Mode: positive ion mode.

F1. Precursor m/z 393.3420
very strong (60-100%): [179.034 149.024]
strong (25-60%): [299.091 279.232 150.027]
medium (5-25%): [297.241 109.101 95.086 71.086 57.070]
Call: Fragments with one fitting formula: 109.101 C8H13+, 95.086 C7H11+, 71.086 C5H11+, 57.070 C4H9+. Retention 265 s.

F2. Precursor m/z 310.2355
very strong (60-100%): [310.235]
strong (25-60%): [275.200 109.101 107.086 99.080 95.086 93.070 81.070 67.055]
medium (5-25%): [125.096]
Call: Fragments with one fitting formula: 109.101 C8H13+, 107.086 C8H11+, 95.086 C7H11+, 93.070 C7H9+, 81.070 C6H9+, 67.055 C5H7+. Retention 268 s.

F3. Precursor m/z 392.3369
very strong (60-100%): [149.024]
strong (25-60%): [376.260 311.258 [C19H35O3+ (C2H11NO2 lost)] 293.247 [C19H33O2+ (C2H13NO3 lost)] 279.232 [C18H31O2+]]
medium (5-25%): [261.222 [C18H29O+] 113.096 [C7H13O+] 95.086 [C7H11+] 81.070 [C6H9+] 71.086 [C5H11+]]
Call: Likely formula C21H42O5 ([M+NH4]+, ion C21H46NO5+). Likely class: Fatty Acyls. Retention 280 s.
Possible structures for C21H42O5 [M+NH4]+ (probability): 0.05 10,13,15-trimethoxyoctadecanoic acid, CCCC(CC(CCC(CCCCCCCCC(=O)O)OC)OC)OC; 0.04 9,12,15-trimethoxyoctadecanoic acid, CCCC(CCC(CCC(CCCCCCCC(=O)O)OC)OC)OC; 0.04 6,9,12-trimethoxyoctadecanoic acid, CCCCCCC(CCC(CCC(CCCCC(=O)O)OC)OC)OC; 0.04 9,13,15-trimethoxyoctadecanoic acid, CCCC(CC(CCCC(CCCCCCCC(=O)O)OC)OC)OC; 0.03 COC(=O)CCCCCCCC(OC)C(CCCCCCCCO)OC (in silico); 0.80 other

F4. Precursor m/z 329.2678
very strong (60-100%): [279.232 [C18H31O2+ (CH6O2 lost)] 95.086 [C7H11+] 81.070 [C6H9+] 67.055 [C5H7+]]
strong (25-60%): [149.133 [C11H17+] 133.101 [C10H13+] 113.096 [C7H13O+] 109.101 [C8H13+] 99.081 [C6H11O+] 98.984]
Call: A weak lead: FA 18:1;O2 methyl ester, C19H36O4, [M+H]+. Retention 280 s.

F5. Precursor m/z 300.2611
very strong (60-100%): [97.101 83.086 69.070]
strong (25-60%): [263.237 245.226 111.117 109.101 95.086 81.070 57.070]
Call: Fragments with one fitting formula: 97.101 C7H13+, 95.086 C7H11+, 83.086 C6H11+, 81.070 C6H9+, 69.070 C5H9+, 57.070 C4H9+. Retention 282 s.

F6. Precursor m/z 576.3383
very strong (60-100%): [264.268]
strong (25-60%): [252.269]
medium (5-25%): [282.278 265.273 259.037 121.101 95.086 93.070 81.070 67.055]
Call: Fragments with one fitting formula: 121.101 C9H13+, 95.086 C7H11+, 93.070 C7H9+, 81.070 C6H9+, 67.055 C5H7+. Retention 291 s.

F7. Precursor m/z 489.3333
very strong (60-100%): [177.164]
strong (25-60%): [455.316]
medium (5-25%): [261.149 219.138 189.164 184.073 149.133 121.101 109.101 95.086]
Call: Fragments with one fitting formula: 149.133 C11H17+, 121.101 C9H13+, 109.101 C8H13+, 95.086 C7H11+. Retention 296 s.

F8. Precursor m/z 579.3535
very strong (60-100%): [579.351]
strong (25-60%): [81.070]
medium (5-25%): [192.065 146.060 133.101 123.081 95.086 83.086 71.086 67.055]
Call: Fragments with one fitting formula: 133.101 C10H13+, 95.086 C7H11+, 83.086 C6H11+, 81.070 C6H9+, 71.086 C5H11+, 67.055 C5H7+. Retention 296 s.

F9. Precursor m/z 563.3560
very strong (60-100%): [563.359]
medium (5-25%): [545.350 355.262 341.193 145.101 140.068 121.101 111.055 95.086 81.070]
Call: Fragments with one fitting formula: 145.101 C11H13+, 121.101 C9H13+, 111.055 C5H7N2O+, 95.086 C7H11+, 81.070 C6H9+. Retention 297 s.

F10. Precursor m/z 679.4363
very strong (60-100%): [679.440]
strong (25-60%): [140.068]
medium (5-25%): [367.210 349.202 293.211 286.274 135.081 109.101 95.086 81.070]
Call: Fragments with one fitting formula: 109.101 C8H13+, 95.086 C7H11+, 81.070 C6H9+. Retention 297 s.

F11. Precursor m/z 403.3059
very strong (60-100%): [297.242 [C18H33O3+] 279.232]
strong (25-60%): [261.221 109.101 [C8H13+] 95.086 [C7H11+] 81.070 [C6H9+] 71.050 [C4H7O+]]
medium (5-25%): [280.235 123.117 [C9H15+] 67.055 [C5H7+]]
Call: Likely formula C22H42O6 ([M+H]+, ion C22H43O6+). Retention 302 s.

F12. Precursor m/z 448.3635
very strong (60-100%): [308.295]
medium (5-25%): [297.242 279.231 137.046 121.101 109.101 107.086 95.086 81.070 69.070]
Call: Fragments with one fitting formula: 121.101 C9H13+, 109.101 C8H13+, 107.086 C8H11+, 95.086 C7H11+, 81.070 C6H9+, 69.070 C5H9+. Retention 302 s.

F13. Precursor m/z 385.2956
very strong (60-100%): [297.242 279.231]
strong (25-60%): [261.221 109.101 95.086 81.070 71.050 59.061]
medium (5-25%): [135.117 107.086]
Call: Fragments with one fitting formula: 135.117 C10H15+, 109.101 C8H13+, 107.086 C8H11+, 95.086 C7H11+, 81.070 C6H9+, 59.061 C2H7N2+. Retention 302 s.

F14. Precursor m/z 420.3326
very strong (60-100%): [297.241 279.232 149.096 [C10H13O+] 109.101 [C8H13+] 95.086 [C7H11+] 81.070 [C6H9+]]
strong (25-60%): [404.280 173.133 [C13H17+] 135.117 [C10H15+] 107.086 [C8H11+]]
Call: Ion formula probably C22H46NO6+. Another ion of the same compound would help confirm this. Retention 303 s.

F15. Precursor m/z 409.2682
very strong (60-100%): [169.026 [C4H10O5P+] 113.000 [CH6O4P+]]
medium (5-25%): [149.096 [C10H13O+] 135.081 [C9H11O+] 121.101 [C9H13+] 109.101 [C8H13+] 97.101 [C7H13+] 95.086 [C7H11+] 81.070 [C6H9+] 69.070 [C5H9+]]
Call: Likely formula C20H41O6P ([M+H]+, ion C20H42O6P+). This scan alone may not settle the call. Retention 304 s.
Possible structures for C20H41O6P [M+H]+ (probability): 0.14 CCCCCCCCCCCCCCCC1OCC(COP(=O)(O)OC)O1 (in silico); 0.86 other

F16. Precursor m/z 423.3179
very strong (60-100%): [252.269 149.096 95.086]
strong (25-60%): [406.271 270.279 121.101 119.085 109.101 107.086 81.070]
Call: Fragments with one fitting formula: 121.101 C9H13+, 119.085 C9H11+, 109.101 C8H13+, 107.086 C8H11+, 95.086 C7H11+, 81.070 C6H9+. Retention 305 s.

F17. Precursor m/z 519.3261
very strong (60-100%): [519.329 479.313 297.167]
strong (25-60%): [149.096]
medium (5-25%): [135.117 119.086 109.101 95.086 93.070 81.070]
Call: Fragments with one fitting formula: 135.117 C10H15+, 119.086 C9H11+, 109.101 C8H13+, 95.086 C7H11+, 93.070 C7H9+, 81.070 C6H9+. Retention 308 s.

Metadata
Species: Mus musculus
Instrument: Q Exactive
Method: C18 UHPLC, Q Exactive, positive mode
Material: feces
Strain: C57BL/6N
Title: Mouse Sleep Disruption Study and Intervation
Keywords: Sleep Disruption
